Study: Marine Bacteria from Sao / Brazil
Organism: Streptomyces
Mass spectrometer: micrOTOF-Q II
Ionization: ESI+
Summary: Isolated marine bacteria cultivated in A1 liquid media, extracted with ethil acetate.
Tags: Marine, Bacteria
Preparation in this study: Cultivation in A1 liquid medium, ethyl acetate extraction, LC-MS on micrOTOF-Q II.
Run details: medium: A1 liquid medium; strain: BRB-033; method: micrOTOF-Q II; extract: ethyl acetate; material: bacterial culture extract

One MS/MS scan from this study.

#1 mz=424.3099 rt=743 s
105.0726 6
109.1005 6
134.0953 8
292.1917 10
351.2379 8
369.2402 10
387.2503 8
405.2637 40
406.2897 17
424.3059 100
Tentative formulas, best first: C24H42NO5+ (45% of fragment height).
